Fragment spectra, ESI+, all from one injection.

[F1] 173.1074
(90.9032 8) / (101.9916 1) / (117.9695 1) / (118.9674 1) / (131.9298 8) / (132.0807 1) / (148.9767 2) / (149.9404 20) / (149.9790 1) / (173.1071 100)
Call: Reads as inorganic or metal-containing ion. Observed at 471 s.

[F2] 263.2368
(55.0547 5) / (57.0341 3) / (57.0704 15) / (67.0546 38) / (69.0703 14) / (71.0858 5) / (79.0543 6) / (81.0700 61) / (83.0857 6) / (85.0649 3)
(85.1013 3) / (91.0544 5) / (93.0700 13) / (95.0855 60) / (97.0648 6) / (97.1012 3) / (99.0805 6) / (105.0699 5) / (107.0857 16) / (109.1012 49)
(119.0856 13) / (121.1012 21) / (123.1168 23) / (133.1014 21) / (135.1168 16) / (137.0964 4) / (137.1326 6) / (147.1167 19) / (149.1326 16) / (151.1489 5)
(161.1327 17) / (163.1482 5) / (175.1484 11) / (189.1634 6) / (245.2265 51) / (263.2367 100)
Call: Ion formula C18H31O+; adduct and structure open. Class: Fatty Acyls. Observed at 471 s.
Fragment ions: 55.0547 = C4H7+; 57.0341 = C3H5O+; 57.0704 = C4H9+; 67.0546 = C5H7+; 69.0703 = C5H9+; 71.0858 = C5H11+; 79.0543 = C6H7+; 81.0700 = C6H9+; 83.0857 = C6H11+; 85.0649 = C5H9O+; 85.1013 = C6H13+; 91.0544 = C7H7+; 93.0700 = C7H9+; 95.0855 = C7H11+; 97.0648 = C6H9O+; 97.1012 = C7H13+; 99.0805 = C6H11O+; 105.0699 = C8H9+; 107.0857 = C8H11+; 109.1012 = C8H13+; 119.0856 = C9H11+; 121.1012 = C9H13+; 123.1168 = C9H15+; 133.1014 = C10H13+; 135.1168 = C10H15+; 137.0964 = C9H13O+; 137.1326 = C10H17+; 147.1167 = C11H15+; 149.1326 = C11H17+; 151.1489 = C11H19+; 161.1327 = C12H17+; 163.1482 = C12H19+; 175.1484 = C13H19+ (loss of C5H12O); 189.1634 = C14H21+ (loss of C4H10O); 245.2265 = C18H29+ (loss of H2O); 263.2367 = C18H31O+ precursor

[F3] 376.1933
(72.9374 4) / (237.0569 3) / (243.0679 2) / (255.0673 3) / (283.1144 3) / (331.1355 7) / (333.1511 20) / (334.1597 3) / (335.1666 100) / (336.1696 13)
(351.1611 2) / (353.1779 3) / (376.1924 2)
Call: Ranked ion formulas (unconfirmed): C21H30NO3S+, score 0.13. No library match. Observed at 473 s.

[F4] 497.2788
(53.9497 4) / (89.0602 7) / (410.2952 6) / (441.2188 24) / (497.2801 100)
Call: Ion formula C28H43NaO4P+; adduct and structure open. Another ion of the same compound would help confirm this. Observed at 473 s.

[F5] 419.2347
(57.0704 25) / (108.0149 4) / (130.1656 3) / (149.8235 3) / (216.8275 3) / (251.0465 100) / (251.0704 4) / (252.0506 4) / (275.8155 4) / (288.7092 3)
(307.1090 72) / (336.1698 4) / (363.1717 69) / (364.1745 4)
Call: Tentatively CC(C)(C)c1ccc(OP(=O)(O)Oc2ccccc2C(C)(C)C)c(C(C)(C)C)c1 or a related isomer (C24H35O4P, [M+H]+). Observed at 474 s.
Structure candidates for C24H35O4P [M+H]+, most likely first: 0.22 CC(C)(C)c1ccc(OP(=O)(O)Oc2ccccc2C(C)(C)C)c(C(C)(C)C)c1; 0.05 CC(C)(C)c1ccc(OP(=O)(O)Oc2ccc(C(C)(C)C)cc2C(C)(C)C)cc1 (in silico); 0.73 none of these
Fragment ions: 57.0704 = C4H9+; 251.0465 = C12H12O4P+; 307.1090 = C16H20O4P+; 363.1717 = C20H28O4P+ (loss of C4H8)

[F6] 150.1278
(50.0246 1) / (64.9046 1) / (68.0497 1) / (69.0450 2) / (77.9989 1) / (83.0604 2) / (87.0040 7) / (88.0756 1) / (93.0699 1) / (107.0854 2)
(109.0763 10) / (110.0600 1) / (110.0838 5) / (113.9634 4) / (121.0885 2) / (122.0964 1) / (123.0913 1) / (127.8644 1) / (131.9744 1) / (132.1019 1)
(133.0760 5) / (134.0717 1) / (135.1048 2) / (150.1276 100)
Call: Ion formula C10H16N+; adduct and structure open. Observed at 475 s.

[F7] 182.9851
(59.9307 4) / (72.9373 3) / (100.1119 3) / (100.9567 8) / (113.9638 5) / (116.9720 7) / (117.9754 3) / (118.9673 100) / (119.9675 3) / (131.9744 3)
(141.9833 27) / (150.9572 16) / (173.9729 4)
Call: Reads as inorganic or metal-containing ion. Observed at 475 s.

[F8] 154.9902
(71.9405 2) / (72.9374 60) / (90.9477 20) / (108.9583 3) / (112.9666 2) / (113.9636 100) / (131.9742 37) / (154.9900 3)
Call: Reads as inorganic or metal-containing ion. Observed at 476 s.

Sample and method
Sample origin: Rattus norvegicus
Instrument: Q Exactive
Preparation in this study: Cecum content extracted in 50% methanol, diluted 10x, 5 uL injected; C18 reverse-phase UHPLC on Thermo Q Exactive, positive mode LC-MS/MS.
Material: cecum
Setting: site MI
Extract: 50% MeOH
Method: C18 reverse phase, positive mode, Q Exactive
Title: CMI - SEED - Cecum Metabolomics
